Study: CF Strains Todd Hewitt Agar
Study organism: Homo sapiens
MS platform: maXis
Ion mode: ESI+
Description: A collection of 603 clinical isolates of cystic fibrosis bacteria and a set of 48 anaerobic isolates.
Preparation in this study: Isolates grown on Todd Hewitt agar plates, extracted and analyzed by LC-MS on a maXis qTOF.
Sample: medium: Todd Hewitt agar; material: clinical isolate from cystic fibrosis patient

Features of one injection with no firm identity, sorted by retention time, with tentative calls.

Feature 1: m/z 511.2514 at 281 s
129.8656	74
130.0658	282	C9H8N+
137.9972	62
140.1163	61
156.1119	57	C7H14N3O+
158.0628	60
184.1555	111
227.1163	995	C14H15N2O+
228.1182	163
229.1533	55	C11H21N2O3+
254.1414	73
254.9788	65
255.1112	999	C15H15N2O2+
256.1113	170	C19H14N+
260.1151	73
265.1212	67	C18H17O2+
273.0155	61
283.1039	145	C11H15N4O5+
306.1750	59
455.2600	59	C25H35N4O4+ (loss of C2O2)
464.2920	76
490.7801	56
Call: Ion C27H35N4O6+, likely [M+H]+ of C27H34N4O6; structure open. This scan alone may not settle the call.

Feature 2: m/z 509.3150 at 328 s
86.0959	117	C5H12N+
112.9919	131
120.9784	109
130.0933	135
143.0790	133	C4H12N2NaO2+
176.0694	115	C10H10NO2+
190.9668	113
210.1271	123	C15H16N+
211.0560	133
212.1318	139
244.1787	107
247.1317	115
266.1502	999	C16H21NNaO+
267.1532	312
286.9304	121
293.0577	163
296.0909	113
308.9753	115
341.1894	117	C25H25O+
344.6682	125
414.2601	123
415.9247	103
Call: Tentative composition C32H42N2NaO2+. This scan alone may not settle the call.

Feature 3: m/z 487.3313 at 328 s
75.0431	50	C3H7O2+
118.9557	48
122.0697	40
146.9980	42
157.9241	48
173.8187	57
189.1115	50
228.9773	49
231.0818	40
241.1000	46	C19H13+
242.1475	46
244.0972	45
244.1704	999	C16H22NO+
245.1735	124
253.1335	50	C16H17N2O+
260.9716	48
261.0573	43
317.1405	42
357.9246	49
361.1474	42
388.9226	44
395.6910	50
Call: Tentative composition C32H43N2O2+.

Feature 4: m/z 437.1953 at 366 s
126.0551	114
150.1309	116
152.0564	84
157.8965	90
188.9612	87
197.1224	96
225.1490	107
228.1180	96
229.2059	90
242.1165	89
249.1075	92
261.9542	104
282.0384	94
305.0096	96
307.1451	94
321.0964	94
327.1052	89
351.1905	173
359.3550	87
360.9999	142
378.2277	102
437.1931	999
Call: Tentative composition C24H30NaO6+. This ion alone may not settle the call.

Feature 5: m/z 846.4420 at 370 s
119.0854	167	C9H11+
120.0900	25
135.0022	26
135.0790	48	C9H11O+
140.9917	26
233.2504	35
281.1353	55	C15H21O5+
282.1440	26
292.9861	56
355.7163	31
415.2107	227	C24H31O6+
416.2172	61
417.2177	46
428.2595	29
432.2328	28
436.1021	27
436.6959	33
436.9493	30
437.1935	999	C26H29O6+
437.2979	35
438.1955	116
755.3564	31
Call: Tentative composition C48H64NO12+. This ion alone may not settle the call.

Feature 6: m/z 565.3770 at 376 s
98.0968	112	C6H12N+
156.9141	126
164.9226	124
234.1078	155
237.1471	135
272.1988	118
283.8043	131
291.1621	110
292.1678	195
293.1769	149
294.1403	110
294.1837	999
295.1882	502
310.1770	187
312.2004	118
323.3021	114
333.9544	139
348.0278	133
372.9886	114
411.4210	187
420.0015	130
431.1271	124
Call: Tentative composition C36H50N2NaO2+. This ion alone may not settle the call.

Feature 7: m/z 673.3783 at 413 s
172.0619	42
211.1289	71	C10H20NaO3+
264.1595	41
277.1289	49	C12H21O7+
315.1064	314
316.1110	56
317.1227	56	C14H21O8+
333.1098	67
349.3182	71
381.2633	381	C22H37O5+
382.2698	150
474.8235	44
475.1398	44	C18H28NaO13+
503.2481	279
526.9535	44
527.3169	185	C26H48NaO9+
528.2640	42
528.3210	78
529.3229	81	C24H49O12+
573.1515	42
641.1931	44
673.3777	999	C32H58NaO13+ (precursor)
Call: [M+Na]+ of C32H58O13; a weak lead is Rha-Rha-C10-C10, CCCCCCCC(CC(=O)O)OC(=O)CC(CCCCCCC)OC1OC(C)C(O)C(O)C1OC1OC(C)C(O)C(O)C1O or something close to it. Likely class: Fatty Acyls.
Candidates for C32H58O13 [M+Na]+, with the chance of each: Rha-Rha-C10-C10, CCCCCCCC(CC(=O)O)OC(=O)CC(CCCCCCC)OC1OC(C)C(O)C(O)C1OC1OC(C)C(O)C(O)C1O (60%) | CCCCCCCC(CC(=O)O)OC(=O)CC(CCCCCCC)OC1OC(C)C(O)C(OC2OC(C)C(O)C(O)C2O)C1O (6%) | CCCCCCCC(CC(=O)O)OC(=O)CC(CCCCCCC)OC1(OC2OC(C)C(O)C(O)C2O)COC(C)C(O)C1O (5%) | CCCCCC(C)C(CC(=O)O)OC(=O)CC(OC1OC(C)C(O)C(O)C1OC1OC(C)C(O)C(O)C1O)C(C)CCCCC (4%) | something else (25%)

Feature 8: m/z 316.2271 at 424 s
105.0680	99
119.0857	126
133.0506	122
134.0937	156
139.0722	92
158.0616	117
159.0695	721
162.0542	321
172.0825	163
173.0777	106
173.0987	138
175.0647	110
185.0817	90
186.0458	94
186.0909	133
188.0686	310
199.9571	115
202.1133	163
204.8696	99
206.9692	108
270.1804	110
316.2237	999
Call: Ion C20H30NO2+, likely [M+H]+ of C20H29NO2; structure open.

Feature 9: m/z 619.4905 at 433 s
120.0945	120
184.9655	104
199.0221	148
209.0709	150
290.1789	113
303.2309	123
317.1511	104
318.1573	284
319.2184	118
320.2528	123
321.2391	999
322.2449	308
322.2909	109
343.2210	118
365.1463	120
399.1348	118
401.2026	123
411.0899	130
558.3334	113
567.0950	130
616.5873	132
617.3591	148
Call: Tentative composition C38H67O6+. Some main peaks are unassigned, so the spectrum may be mixed.

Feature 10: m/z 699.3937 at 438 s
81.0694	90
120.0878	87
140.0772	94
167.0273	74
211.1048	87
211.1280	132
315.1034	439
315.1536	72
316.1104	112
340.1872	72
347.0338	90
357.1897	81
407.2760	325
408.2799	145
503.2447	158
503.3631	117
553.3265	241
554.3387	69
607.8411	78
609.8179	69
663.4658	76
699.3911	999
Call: The ion is C34H60NaO13+. This scan alone may not settle the call.

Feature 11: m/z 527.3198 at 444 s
99.0798	41	C6H11O+
169.0492	111	C8H9O4+
176.0652	33
187.0572	74	C6H12NaO5+
188.1452	31
211.1320	547	C12H19O3+
212.1357	104
223.1463	36
229.7814	36
237.1134	40	C13H17O4+
242.2870	32
254.1437	31
300.0380	34
324.6689	36
357.1897	374
358.1928	157
359.2249	32
381.2605	654	C20H38NaO5+
382.2647	170
394.2494	34
523.3782	34
527.3217	999	C26H48NaO9+ (precursor)
Call: [M+Na]+ of C26H48O9; probably Rha-C10-C10, CCCCCCCC(CC(=O)O)OC(=O)CC(CCCCCCC)OC1OC(C)C(O)C(O)C1O or a near isomer. Likely class: Fatty Acyls.
Candidates for C26H48O9 [M+Na]+, with the chance of each: Rha-C10-C10, CCCCCCCC(CC(=O)O)OC(=O)CC(CCCCCCC)OC1OC(C)C(O)C(O)C1O (78%) | something else (22%)

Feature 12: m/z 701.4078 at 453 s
117.0899	136	C6H13O2+
173.0964	98	C12H13O+
176.1145	98
183.2073	125
187.1105	102	C13H15O+
239.1624	95
271.2766	109
310.6815	93
315.1079	275	C14H19O8+
365.0647	111
365.8248	102
376.3324	100
405.1870	107
409.2931	657
410.3061	125
498.8637	107
503.2450	210
531.2722	230	C24H44NaO11+
532.2797	100
555.3530	120
698.6017	96
701.4073	999	C34H62NaO13+ (precursor)
Call: Ion C34H62NaO13+, likely [M+Na]+ of C34H62O13; structure open. Likely class: Fatty Acyls.

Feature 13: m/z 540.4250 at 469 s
102.0946	268
103.0765	87
123.1181	599
124.1229	158
128.1235	90
147.0437	87	C9H7O2+
202.1047	89
211.1338	98	C12H19O3+
223.1429	118
283.2621	610	C18H35O2+
283.3012	110
284.2665	90
307.2048	107
325.2058	89
340.3197	999	C21H42NO2+
341.3261	276
366.3454	103
371.1472	109
403.2955	100
405.2818	89
479.3538	159
540.4220	357	C31H58NO6+ (precursor)
Call: Tentative composition C31H58NO6+. This scan alone may not settle the call.

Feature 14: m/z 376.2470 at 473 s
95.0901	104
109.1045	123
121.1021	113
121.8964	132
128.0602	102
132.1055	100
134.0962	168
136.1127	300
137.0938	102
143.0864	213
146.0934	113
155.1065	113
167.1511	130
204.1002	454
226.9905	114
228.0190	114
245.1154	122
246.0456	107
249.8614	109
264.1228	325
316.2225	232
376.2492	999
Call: Tentative composition C22H34NO4+.

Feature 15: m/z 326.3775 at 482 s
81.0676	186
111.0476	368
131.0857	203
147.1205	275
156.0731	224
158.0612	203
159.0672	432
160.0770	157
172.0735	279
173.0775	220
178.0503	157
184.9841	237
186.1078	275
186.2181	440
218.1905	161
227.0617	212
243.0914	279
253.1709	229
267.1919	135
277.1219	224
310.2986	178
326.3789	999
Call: The ion is C22H48N+. This scan alone may not settle the call. Some main peaks are unassigned, so the spectrum may be mixed.

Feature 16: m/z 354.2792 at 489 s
50.9133	30
63.9647	42
95.0880	27
100.9942	28
159.0685	129
160.0751	41	C10H10NO+
161.0797	36
162.0551	28
172.0758	439	C11H10NO+
173.0792	52
174.0916	28	C11H12NO+
183.1036	41
184.0716	29
186.0929	109
188.0985	30
284.1965	44
300.1132	28
304.7734	32
333.6704	34
333.9610	30
347.3599	35
354.2789	999	C24H36NO+ (precursor)
Call: Ion C24H36NO+, likely [M+H]+ of C24H35NO; structure open. Likely class: Quinolines and derivatives.
Candidates for C24H35NO [M+H]+, with the chance of each: CCCCCC=CCCCCCCCCc1cc(=O)c2ccccc2[nH]1 (in silico) (10%) | something else (90%)

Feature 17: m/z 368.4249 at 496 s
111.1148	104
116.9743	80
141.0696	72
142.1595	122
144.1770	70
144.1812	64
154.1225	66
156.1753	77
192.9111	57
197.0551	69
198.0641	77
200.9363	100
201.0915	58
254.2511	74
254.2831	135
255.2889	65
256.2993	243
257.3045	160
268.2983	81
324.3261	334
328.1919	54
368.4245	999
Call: Ion C25H54N+, likely [M]+ of C25H54N; structure open.

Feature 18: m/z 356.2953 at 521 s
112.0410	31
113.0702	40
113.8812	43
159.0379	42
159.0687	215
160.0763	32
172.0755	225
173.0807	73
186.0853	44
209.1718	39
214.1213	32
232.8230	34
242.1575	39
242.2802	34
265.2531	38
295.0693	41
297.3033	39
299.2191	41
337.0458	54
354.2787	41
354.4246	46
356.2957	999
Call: Ion C24H38NO+, likely [M+H]+ of C24H37NO; structure open.

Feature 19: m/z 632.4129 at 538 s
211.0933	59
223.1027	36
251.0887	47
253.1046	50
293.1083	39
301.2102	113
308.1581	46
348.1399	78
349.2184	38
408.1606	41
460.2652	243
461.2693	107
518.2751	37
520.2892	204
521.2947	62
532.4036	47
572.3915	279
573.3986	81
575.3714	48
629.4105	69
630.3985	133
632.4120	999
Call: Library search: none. Tentative formulas, best first: C34H59NNaO8+ (92% of fragment height). Mass differences fit C2H4O2 to 572.3915.

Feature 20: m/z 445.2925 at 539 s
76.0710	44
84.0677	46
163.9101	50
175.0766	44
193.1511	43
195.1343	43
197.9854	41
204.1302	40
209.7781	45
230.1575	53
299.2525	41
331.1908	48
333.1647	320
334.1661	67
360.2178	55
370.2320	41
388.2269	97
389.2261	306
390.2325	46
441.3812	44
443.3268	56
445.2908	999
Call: Tentative composition C25H42NaO5+. This ion alone may not settle the call.

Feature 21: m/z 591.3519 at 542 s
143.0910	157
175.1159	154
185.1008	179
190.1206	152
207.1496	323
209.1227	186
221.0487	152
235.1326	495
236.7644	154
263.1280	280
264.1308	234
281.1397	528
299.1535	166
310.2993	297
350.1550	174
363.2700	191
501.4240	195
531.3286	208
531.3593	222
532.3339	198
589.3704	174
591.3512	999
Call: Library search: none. No formula scored well. Mass differences fit C2H4O2 to 531.3286. By mass alone: 143.0910 C5H11N4O+.

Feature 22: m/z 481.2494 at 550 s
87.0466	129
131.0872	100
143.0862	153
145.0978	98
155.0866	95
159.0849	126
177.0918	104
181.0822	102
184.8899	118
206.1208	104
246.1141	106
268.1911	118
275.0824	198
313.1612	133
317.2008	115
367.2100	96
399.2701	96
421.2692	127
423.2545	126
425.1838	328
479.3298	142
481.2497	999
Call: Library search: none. No formula scored well. Mass differences fit C4H8 to 425.1838. By mass alone: 143.0862 C11H11+.
